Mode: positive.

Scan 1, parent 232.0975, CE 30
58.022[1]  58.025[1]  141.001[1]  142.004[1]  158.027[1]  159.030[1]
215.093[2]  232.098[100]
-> Tentative composition C13H14NO3+. May be an in-source fragment. The spectrum may be mixed. RT 391 s.

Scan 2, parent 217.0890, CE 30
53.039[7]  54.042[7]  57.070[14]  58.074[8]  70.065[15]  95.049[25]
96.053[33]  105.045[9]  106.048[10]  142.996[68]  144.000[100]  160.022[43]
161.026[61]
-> Probably not a sample metabolite as such: magnesium adduct ion, MgC4H16N3O4Na+. RT 399 s.

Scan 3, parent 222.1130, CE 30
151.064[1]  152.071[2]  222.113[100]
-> Ion C12H16NO3+, likely [M+H]+ of C12H15NO3; structure open. RT 389 s.
Fragment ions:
- 151.064 C8H9NO2+•
- 152.071 C8H10NO2+ loss of C4H6O
- 222.113 precursor

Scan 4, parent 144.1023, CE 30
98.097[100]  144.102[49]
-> Composition C7H14NO2+; not identified further. A better scan would help confirm this. RT 396 s.
Fragment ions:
- 98.097 C6H12N+ loss of CH2O2
- 144.102 precursor

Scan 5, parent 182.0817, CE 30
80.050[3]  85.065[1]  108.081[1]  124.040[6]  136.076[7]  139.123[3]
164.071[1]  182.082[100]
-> Tentatively 3-hydroxypropyl pyridine-4-carboxylate, O=C(OCCCO)c1ccncc1 (C9H11NO3, [M+H]+). RT 395 s.
Fragment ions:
- 80.050 C5H6N+
- 85.065 C5H9O+ loss of C4H3NO2
- 108.081 C7H10N+ loss of C2H2O3
- 124.040 C6H6NO2+ loss of C3H6O
- 136.076 C8H10NO+ loss of CH2O2
- 164.071 C9H10NO2+ loss of H2O
- 182.082 precursor
Chance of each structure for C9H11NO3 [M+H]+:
- 3-hydroxypropyl pyridine-4-carboxylate, O=C(OCCCO)c1ccncc1 50%
- CC(O)COC(=O)c1ccncc1 (in silico) 8%
- none of these 42%

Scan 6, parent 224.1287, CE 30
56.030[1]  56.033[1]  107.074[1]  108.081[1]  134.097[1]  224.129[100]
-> Tentative composition C12H18NO3+. This spectrum alone may not be enough to confirm it. RT 396 s.
Fragment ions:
- 107.074 C7H9N+•
- 108.081 C7H10N+
- 134.097 C9H12N+ loss of C3H6O3
- 224.129 precursor

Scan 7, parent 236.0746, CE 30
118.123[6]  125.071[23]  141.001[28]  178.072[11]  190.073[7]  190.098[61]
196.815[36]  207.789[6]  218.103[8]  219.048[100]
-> Tentative composition C12H14NO2S+. RT 399 s.

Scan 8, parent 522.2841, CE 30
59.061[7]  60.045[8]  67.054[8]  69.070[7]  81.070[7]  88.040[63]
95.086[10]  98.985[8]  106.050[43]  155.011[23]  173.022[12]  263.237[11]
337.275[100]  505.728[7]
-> A weak lead: LPS 18:2, C24H44NO9P, [M+H]+. RT 397 s.
Fragment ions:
- 60.045 C2H6NO+
- 67.054 C5H7+
- 69.070 C5H9+
- 81.070 C6H9+
- 88.040 C3H6NO2+
- 95.086 C7H11+
- 98.985 H4O4P+
- 106.050 C3H8NO3+
- 155.011 C3H8O5P+
- 173.022 C3H10O6P+
- 263.237 C18H31O+
- 337.275 C21H37O3+

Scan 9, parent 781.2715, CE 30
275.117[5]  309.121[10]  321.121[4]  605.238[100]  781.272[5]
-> Tentative composition C39H42N4NaO12+. Another ion of the same compound would help confirm this. RT 386 s.
Fragment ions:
- 275.117 C16H16N2NaO+
- 309.121 C16H18N2NaO3+
- 321.121 C17H18N2NaO3+
- 605.238 C33H34N4NaO6+
- 781.272 precursor

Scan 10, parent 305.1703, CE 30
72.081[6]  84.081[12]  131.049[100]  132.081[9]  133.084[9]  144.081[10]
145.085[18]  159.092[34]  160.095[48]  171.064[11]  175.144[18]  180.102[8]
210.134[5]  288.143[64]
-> Ion C16H22N3O3+, likely [M+H]+ of C16H21N3O3; structure open. The selected precursor is its M+1 isotope peak. The spectrum may be mixed. RT 395 s.

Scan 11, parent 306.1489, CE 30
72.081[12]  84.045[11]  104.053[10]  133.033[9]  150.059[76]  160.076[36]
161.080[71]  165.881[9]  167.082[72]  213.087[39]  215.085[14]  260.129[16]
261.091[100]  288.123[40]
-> Precursor loses C2H7N to 261.091, C3H9NO2 to 215.085. Candidate ion formulas, none certain: C12H24N3O4S+ (77% of fragment height). If right, neutral C12H23N3O4S, [M+H]+. If C12H24N3O4S+: fragments: 261.091 C10H17N2O4S+, 215.085 C9H15N2O2S+, 213.087 C9H13N2O4+, 167.082 C8H11N2O2+, 160.076 C10H10NO+, 150.059 C5H12NO2S+, 133.033 C5H9O2S+, 104.053 C4H10NS+, 84.045 C4H6NO+, 72.081 C4H10N+. RT 393 s.

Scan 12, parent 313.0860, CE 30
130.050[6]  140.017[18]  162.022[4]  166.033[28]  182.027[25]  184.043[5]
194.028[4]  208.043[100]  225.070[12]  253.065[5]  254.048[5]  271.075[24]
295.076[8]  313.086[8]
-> Likely Acetaminophen mercapturate, CC(=O)Nc1ccc(O)c(SCC(NC(C)=O)C(=O)O)c1 (C13H16N2O5S, [M+H]+). Class: Carboxylic acids and derivatives. RT 391 s.
Fragment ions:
- 130.050 C5H8NO3+ (*CC(NC(C)=O)C(=O)O)
- 140.017 C6H6NOS+
- 162.022 C5H8NO3S+ (*SCC(NC(C)=O)C(=O)O)
- 166.033 C8H8NOS+
- 182.027 C8H8NO2S+ (*Sc1cc(NC(C)=O)ccc1O)
- 184.043 C8H10NO2S+ (*Sc1cc(NC(C)=O)ccc1O)
- 194.028 C9H8NO2S+
- 208.043 C10H10NO2S+
- 225.070 C10H13N2O2S+ loss of C3H4O3
- 253.065 C11H13N2O3S+ loss of C2H4O2
- 254.048 C11H12NO4S+ loss of C2H5NO
- 271.075 C11H15N2O4S+ loss of C2H2O
- 295.076 C13H15N2O4S+ loss of H2O
- 313.086 precursor
Chance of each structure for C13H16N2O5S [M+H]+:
- Acetaminophen mercapturate, CC(=O)Nc1ccc(O)c(SCC(NC(C)=O)C(=O)O)c1 75%
- none of these 25%

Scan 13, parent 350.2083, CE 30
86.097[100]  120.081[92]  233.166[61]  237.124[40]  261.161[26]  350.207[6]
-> Tentatively Phe-Ile-Ala, CCC(C)C(NC(=O)C(N)Cc1ccccc1)C(=O)NC(C)C(=O)O or a related isomer (C18H27N3O4, [M+H]+). Class: Polypeptides. RT 389 s.
Fragment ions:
- 86.097 C5H12N+
- 120.081 C8H10N+
- 233.166 C14H21N2O+
- 237.124 C12H17N2O3+
- 261.161 C15H21N2O2+ loss of C3H7NO2
- 350.207 precursor
Chance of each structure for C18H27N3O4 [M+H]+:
- Phe-Ile-Ala, CCC(C)C(NC(=O)C(N)Cc1ccccc1)C(=O)NC(C)C(=O)O 6%
- Leu-Phe-Ala, CC(C)CC(N)C(=O)NC(Cc1ccccc1)C(=O)NC(C)C(=O)O 6%
- Ile-Phe-Ala, CCC(C)C(N)C(=O)NC(Cc1ccccc1)C(=O)NC(C)C(=O)O 4%
- Phe-Ala-Ile, CCC(C)C(NC(=O)C(C)NC(=O)C(N)Cc1ccccc1)C(=O)O 3%
- none of these 81%

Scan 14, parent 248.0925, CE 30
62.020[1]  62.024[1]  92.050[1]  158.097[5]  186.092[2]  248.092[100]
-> Candidate ion formulas, none certain: C13H14NO4+ (85% of fragment height). If right, neutral C13H13NO4, [M+H]+. If C13H14NO4+: assigned ions: 186.092 C12H12NO+, 158.097 C11H12N+, 92.050 C6H6N+, 62.024 CH4NO2+. RT 396 s.

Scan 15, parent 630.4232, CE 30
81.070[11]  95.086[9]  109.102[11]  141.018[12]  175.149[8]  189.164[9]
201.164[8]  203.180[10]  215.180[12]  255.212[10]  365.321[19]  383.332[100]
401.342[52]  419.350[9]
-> Ion C33H60NO10+, likely [M+NH4]+ of C33H56O10; structure open. RT 398 s.

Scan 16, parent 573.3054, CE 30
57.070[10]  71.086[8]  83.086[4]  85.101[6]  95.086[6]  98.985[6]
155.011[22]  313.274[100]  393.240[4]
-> Likely the lipid LPI 16:0 (C25H49O12P, [M+H]+). RT 402 s.
Fragment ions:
- 57.070 C4H9+
- 71.086 C5H11+
- 83.086 C6H11+
- 85.101 C6H13+
- 95.086 C7H11+
- 98.985 H4O4P+
- 155.011 C3H8O5P+
- 313.274 C19H37O3+
- 393.240 C19H38O6P+

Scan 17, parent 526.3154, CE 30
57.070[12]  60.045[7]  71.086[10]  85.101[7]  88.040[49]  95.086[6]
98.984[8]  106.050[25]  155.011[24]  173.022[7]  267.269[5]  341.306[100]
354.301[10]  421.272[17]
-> A weak lead: LPS 18:0, C24H48NO9P, [M+H]+. RT 393 s.
Fragment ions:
- 57.070 C4H9+
- 60.045 C2H6NO+
- 71.086 C5H11+
- 85.101 C6H13+
- 88.040 C3H6NO2+
- 95.086 C7H11+
- 98.984 H4O4P+
- 106.050 C3H8NO3+
- 155.011 C3H8O5P+
- 173.022 C3H10O6P+
- 267.269 C18H35O+
- 341.306 C21H41O3+
- 354.301 C21H40NO3+
- 421.272 C21H42O6P+

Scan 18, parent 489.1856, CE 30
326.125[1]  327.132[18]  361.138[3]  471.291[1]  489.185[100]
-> Precursor loses C6H10O5 to 327.132. RT 392 s.

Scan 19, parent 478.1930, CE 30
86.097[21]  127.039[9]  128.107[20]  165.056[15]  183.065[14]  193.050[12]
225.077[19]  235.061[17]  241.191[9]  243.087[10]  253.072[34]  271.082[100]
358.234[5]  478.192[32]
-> By mass alone: 128.107 C7H14NO+, 127.039 C6H7O3+, 86.097 C5H12N+. Often a marker: 86.097 (leucine or isoleucine immonium); isomers are possible. RT 398 s.

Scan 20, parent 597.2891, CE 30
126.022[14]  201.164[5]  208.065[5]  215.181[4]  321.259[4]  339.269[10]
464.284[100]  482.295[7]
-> Composition C26H49N2O9S2+; not identified further. RT 387 s.

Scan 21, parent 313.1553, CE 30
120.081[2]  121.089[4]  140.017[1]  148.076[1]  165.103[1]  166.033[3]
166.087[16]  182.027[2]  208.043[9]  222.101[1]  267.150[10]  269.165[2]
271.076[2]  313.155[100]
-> Ion C18H21N2O3+, likely [M+H]+ of C18H20N2O3; structure open. Class: Carboxylic acids and derivatives. RT 397 s.
Fragment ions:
- 120.081 C8H10N+
- 121.089 C8H11N+•
- 148.076 C9H10NO+
- 165.103 C9H13N2O+
- 166.087 C9H12NO2+
- 267.150 C17H19N2O+ loss of CH2O2
- 269.165 C17H21N2O+ loss of CO2
- 313.155 precursor

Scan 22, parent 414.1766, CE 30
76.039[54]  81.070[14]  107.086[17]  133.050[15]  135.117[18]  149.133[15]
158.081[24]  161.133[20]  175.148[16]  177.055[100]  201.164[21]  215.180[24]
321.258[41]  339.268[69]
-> Tentative composition C19H28NO9+. A better scan would help confirm this. The spectrum may be mixed. RT 388 s.
Fragment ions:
- 81.070 C6H9+
- 107.086 C8H11+
- 133.050 C5H9O4+
- 135.117 C10H15+
- 149.133 C11H17+
- 158.081 C7H12NO3+
- 161.133 C12H17+
- 175.148 C13H19+
- 177.055 C10H9O3+
- 201.164 C15H21+
- 215.180 C16H23+

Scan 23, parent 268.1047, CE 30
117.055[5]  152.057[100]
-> Likely 2'-Deoxyguanosine, N=c1nc(O)c2ncn(C3CC(O)C(CO)O3)c2[nH]1 (C10H13N5O4, [M+H]+). Class: Purine nucleosides. RT 399 s.
Fragment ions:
- 117.055 C5H9O3+ (*C1CC(O)C(CO)O1)
- 152.057 C5H6N5O+ (*n1cnc2c(O)nc(=N)[nH]c21)
Chance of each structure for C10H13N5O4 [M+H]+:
- 2'-Deoxyguanosine, N=c1nc(O)c2ncn(C3CC(O)C(CO)O3)c2[nH]1 81%
- Nc1nc(=O)[nH]c2c1ncn2C1CC(O)C(CO)O1 5%
- none of these 14%

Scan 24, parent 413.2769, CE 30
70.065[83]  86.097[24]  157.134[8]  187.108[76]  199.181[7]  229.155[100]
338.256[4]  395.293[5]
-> Tentatively CCC(C)C(NC(=O)C(N)CC(C)C)C(=O)N1CCCC1C(=O)NC(C)C(=O)O or a related isomer (C20H36N4O5, [M+H]+). Class: Polypeptides. RT 401 s.
Fragment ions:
- 70.065 C4H8N+
- 86.097 C5H12N+
- 157.134 C8H17N2O+
- 187.108 C8H15N2O3+
- 199.181 C11H23N2O+
- 229.155 C11H21N2O3+

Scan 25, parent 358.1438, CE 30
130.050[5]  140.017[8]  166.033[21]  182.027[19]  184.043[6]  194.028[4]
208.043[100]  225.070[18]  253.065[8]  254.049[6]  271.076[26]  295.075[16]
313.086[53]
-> Tentative composition C15H24N3O5S+. Class: Carboxylic acids and derivatives. RT 390 s.
Fragment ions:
- 130.050 C5H8NO3+
- 140.017 C6H6NOS+
- 166.033 C8H8NOS+
- 182.027 C8H8NO2S+
- 184.043 C8H10NO2S+
- 194.028 C9H8NO2S+
- 208.043 C10H10NO2S+
- 225.070 C10H13N2O2S+
- 253.065 C11H13N2O3S+
- 254.049 C11H12NO4S+
- 271.076 C11H15N2O4S+ loss of C4H9NO
- 295.075 C13H15N2O4S+ loss of C2H9NO
- 313.086 C13H17N2O5S+ loss of C2H7N
Chance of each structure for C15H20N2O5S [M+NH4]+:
- CCOC(=O)C(CSc1cc(NC(C)=O)ccc1O)NC(C)=O (in silico) 11%
- none of these 89%

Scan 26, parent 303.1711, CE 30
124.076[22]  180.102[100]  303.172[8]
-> Ion C17H23N2O3+, likely [M+H]+ of C17H22N2O3; structure open. RT 390 s.
Fragment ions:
- 124.076 C7H10NO+
- 180.102 C10H14NO2+
- 303.172 precursor
Chance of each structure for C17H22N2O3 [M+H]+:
- CCCn1c(C)cc(=O)c(O)c1CNc1ccc(OC)cc1 24%
- none of these 76%

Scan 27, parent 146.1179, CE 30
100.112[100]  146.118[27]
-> Composition C7H16NO2+; not identified further. Class: Carboxylic acids and derivatives. A better scan would help confirm this. RT 400 s.
Fragment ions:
- 100.112 C6H14N+ loss of CH2O2
- 146.118 precursor

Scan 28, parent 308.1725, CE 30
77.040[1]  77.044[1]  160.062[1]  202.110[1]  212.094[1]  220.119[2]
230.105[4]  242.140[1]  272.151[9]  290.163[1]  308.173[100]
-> Precursor loses 2 H2O to 272.151. Candidate ion formulas, none certain: C14H22N5O3+ (73% of fragment height). If right, neutral C14H21N5O3, [M+H]+. If C14H22N5O3+: fragment formulas: 272.151 C14H18N5O+, 242.140 C13H16N5+, 230.105 C11H12N5O+, 220.119 C10H14N5O+, 212.094 C11H10N5+, 202.110 C10H12N5+, 160.062 C7H6N5+, 77.040 C6H5+. RT 400 s.

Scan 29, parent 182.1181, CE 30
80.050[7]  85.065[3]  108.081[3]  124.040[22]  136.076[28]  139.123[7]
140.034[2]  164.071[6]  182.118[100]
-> Ion C10H16NO2+, likely [M+H]+ of C10H15NO2; structure open. The spectrum may be mixed. RT 395 s.
Fragment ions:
- 80.050 C5H6N+
- 85.065 C5H9O+ loss of C5H7NO
- 108.081 C7H10N+ loss of C3H6O2
- 124.040 C6H6NO2+ loss of C4H10
- 136.076 C8H10NO+ loss of C2H6O
- 182.118 precursor

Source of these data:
Sample origin: Homo sapiens
Acquired on: Thermo Q Exactive Plus Orbitrap
Sample metadata: time: time point 13; method: HILIC, positive mode; material: jejunum lumen supernatant; factor: Time point 13
Dataset: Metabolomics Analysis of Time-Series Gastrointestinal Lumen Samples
